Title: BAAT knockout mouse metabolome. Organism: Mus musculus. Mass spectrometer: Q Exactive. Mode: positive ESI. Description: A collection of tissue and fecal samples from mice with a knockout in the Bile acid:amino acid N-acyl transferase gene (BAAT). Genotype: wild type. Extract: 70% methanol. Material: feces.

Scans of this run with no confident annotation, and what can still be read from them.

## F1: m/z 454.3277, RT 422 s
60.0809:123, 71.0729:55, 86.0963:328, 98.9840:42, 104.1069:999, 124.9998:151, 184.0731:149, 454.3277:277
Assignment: Likely the lipid LPC O-14:0 (C22H48NO6P, [M+H]+).
Peak formulas, by exact mass: 454.3277 = C22H49NO6P+ precursor | 184.0731 = C5H15NO4P+ | 124.9998 = C2H6O4P+ | 104.1069 = C5H14NO+ | 98.9840 = H4O4P+ | 86.0963 = C5H12N+ | 60.0809 = C3H10N+

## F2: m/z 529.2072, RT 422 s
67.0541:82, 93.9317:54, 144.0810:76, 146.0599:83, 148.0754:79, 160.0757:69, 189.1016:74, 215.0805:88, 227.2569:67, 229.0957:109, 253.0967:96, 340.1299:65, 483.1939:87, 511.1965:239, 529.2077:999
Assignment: Tentative composition C29H29N4O6+.
Peak formulas, by exact mass: 529.2077 = C29H29N4O6+ precursor | 511.1965 = C29H27N4O5+ loss of H2O | 340.1299 = C20H20O5+• | 253.0967 = C15H13N2O2+ | 215.0805 = C12H11N2O2+ | 189.1016 = C11H13N2O+ | 160.0757 = C10H10NO+ | 148.0754 = C9H10NO+ | 146.0599 = C9H8NO+ | 144.0810 = C10H10N+ | 67.0541 = C5H7+
Possible structures for C29H28N4O6 [M+H]+ (probability): COc1cc(C2C(=C(O)c3nc4c(C)cccn4c3C)C(=O)C(=O)N2Cc2cccnc2)cc(OC)c1OC: 6% | COc1cccc(Nc2nc3ccc(CC(=O)Nc4ccc(C5CN(C(C)=O)CC5C(=O)O)cc4)cc3o2)c1: 4% | COc1ccccc1Nc1nc2ccc(CC(=O)Nc3ccc(C4CN(C(C)=O)CC4C(=O)O)cc3)cc2o1: 3% | something else: 87%

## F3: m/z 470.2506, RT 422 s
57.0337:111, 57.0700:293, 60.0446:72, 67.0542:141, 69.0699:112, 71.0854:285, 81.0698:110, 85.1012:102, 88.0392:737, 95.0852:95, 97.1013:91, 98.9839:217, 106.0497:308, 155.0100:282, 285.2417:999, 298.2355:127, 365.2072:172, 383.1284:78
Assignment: A weak lead: LPS 14:0, C20H40NO9P, [M+H]+.
Peak formulas, by exact mass: 365.2072 = C17H34O6P+ loss of C3H7NO3 | 285.2417 = C17H33O3+ loss of C3H8NO6P | 155.0100 = C3H8O5P+ | 106.0497 = C3H8NO3+ | 98.9839 = H4O4P+ | 97.1013 = C7H13+ | 95.0852 = C7H11+ | 88.0392 = C3H6NO2+ | 85.1012 = C6H13+ | 81.0698 = C6H9+ | 71.0854 = C5H11+ | 69.0699 = C5H9+ | 67.0542 = C5H7+ | 60.0446 = C2H6NO+ | 57.0700 = C4H9+ | 57.0337 = C3H5O+

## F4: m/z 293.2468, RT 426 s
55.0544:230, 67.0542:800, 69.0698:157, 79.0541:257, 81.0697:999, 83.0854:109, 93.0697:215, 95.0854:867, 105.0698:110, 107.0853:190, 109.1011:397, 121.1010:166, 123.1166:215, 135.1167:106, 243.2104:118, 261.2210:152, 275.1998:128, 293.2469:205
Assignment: A weak lead: FA 18:3 methyl ester, C19H32O2, [M+H]+.
Peak formulas, by exact mass: 293.2469 = C19H33O2+ precursor | 261.2210 = C18H29O+ loss of CH4O | 243.2104 = C18H27+ loss of CH6O2 | 135.1167 = C10H15+ loss of C9H18O2 | 123.1166 = C9H15+ loss of C10H18O2 | 121.1010 = C9H13+ loss of C10H20O2 | 109.1011 = C8H13+ loss of C11H20O2 | 107.0853 = C8H11+ loss of C11H22O2 | 105.0698 = C8H9+ loss of C11H24O2 | 95.0854 = C7H11+ loss of C12H22O2 | 93.0697 = C7H9+ | 83.0854 = C6H11+ | 81.0697 = C6H9+ | 79.0541 = C6H7+ | 69.0698 = C5H9+ | 67.0542 = C5H7+ | 55.0544 = C4H7+

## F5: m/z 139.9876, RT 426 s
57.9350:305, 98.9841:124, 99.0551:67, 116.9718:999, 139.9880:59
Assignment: Likely inorganic or metal-containing ion. This scan alone may not settle the call.

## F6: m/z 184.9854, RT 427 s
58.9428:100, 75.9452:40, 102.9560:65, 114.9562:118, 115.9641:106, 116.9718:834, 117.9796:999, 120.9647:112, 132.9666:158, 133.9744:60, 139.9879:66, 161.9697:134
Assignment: Likely inorganic or metal-containing ion.

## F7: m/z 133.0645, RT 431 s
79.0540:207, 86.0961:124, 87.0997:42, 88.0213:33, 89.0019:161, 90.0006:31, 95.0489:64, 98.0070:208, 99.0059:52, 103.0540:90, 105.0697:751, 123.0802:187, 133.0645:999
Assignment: Losses from the precursor: CO to 105.0697, CH2O to 103.0540. Small ions: 105.0697 C8H9+, 103.0540 C8H7+, 86.0961 C5H12N+, 79.0540 C6H7+.

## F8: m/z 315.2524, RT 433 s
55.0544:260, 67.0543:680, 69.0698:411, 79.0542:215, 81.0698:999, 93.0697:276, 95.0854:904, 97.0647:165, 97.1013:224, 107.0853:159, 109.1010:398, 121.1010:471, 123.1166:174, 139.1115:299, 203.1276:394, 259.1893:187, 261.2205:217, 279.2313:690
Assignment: A weak lead: FA 18:1;O2, C18H34O4, [M+H]+.
Peak formulas, by exact mass: 279.2313 = C18H31O2+ loss of 2 H2O | 261.2205 = C18H29O+ loss of 3 H2O | 259.1893 = C14H27O4+ loss of C4H8 | 203.1276 = C10H19O4+ loss of C8H16 | 139.1115 = C9H15O+ loss of C9H20O3 | 123.1166 = C9H15+ loss of C9H20O4 | 121.1010 = C9H13+ loss of C9H22O4 | 109.1010 = C8H13+ | 107.0853 = C8H11+ | 97.1013 = C7H13+ | 97.0647 = C6H9O+ | 95.0854 = C7H11+ | 93.0697 = C7H9+ | 81.0698 = C6H9+ | 79.0542 = C6H7+ | 69.0698 = C5H9+ | 67.0543 = C5H7+ | 55.0544 = C4H7+
